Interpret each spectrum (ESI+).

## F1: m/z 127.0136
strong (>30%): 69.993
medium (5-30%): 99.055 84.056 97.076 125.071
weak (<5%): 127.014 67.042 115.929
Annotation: Formula candidates: C4H3N2O3+ (score 0.45, explains 33%). Retention 18 s.

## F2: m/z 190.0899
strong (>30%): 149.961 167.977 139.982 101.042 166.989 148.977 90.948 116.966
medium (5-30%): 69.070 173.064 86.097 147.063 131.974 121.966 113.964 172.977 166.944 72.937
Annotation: Tentative composition C8H16NO2S+. Some main peaks are unassigned, so the spectrum may be mixed. Retention 54 s.

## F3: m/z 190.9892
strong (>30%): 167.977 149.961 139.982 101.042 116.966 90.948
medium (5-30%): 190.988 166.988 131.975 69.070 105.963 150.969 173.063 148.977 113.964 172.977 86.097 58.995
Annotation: Reads as inorganic or metal-containing ion. Retention 53 s.

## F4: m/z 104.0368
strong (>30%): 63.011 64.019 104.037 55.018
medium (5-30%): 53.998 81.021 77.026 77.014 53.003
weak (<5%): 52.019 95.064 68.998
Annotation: Precursor loses HCN to 77.026. Retention 27 s.

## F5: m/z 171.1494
strong (>30%): 171.149 [precursor] 89.071 [C3H9N2O+ (loss of C6H10)] 72.045 [C3H6NO+ (loss of C6H13N)]
medium (5-30%): 83.086 [C6H11+ (loss of C3H8N2O)]
weak (<5%): 87.995 50.918 52.908 51.004
Annotation: Ion C9H19N2O+, likely [M+H]+ of C9H18N2O; structure open. Retention 30 s.
Ranked candidates for C9H18N2O [M+H]+: 3-Cyclohexyl-1,1-dimethylurea, CN(C)C(=O)NC1CCCCC1: 0.14; not listed: 0.86

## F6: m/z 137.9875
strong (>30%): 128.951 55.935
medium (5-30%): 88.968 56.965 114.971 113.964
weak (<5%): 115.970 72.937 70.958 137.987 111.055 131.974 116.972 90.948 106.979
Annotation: Reads as inorganic or metal-containing ion. Retention 51 s.

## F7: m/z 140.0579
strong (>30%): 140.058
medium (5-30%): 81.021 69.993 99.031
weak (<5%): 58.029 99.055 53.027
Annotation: No annotation. Retention 32 s.

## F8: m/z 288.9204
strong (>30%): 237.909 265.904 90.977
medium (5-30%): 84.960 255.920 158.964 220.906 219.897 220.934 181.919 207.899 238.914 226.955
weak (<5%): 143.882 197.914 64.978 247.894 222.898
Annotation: Reads as inorganic or metal-containing ion. A better scan would help confirm this. Retention 53 s.

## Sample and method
Instrument: Q-Exactive plus
Method: MS1 resolution 17K, TOP8
Dose: 0.25 relative concentration
Run type: standard
Material: NIST standard mixture
Title: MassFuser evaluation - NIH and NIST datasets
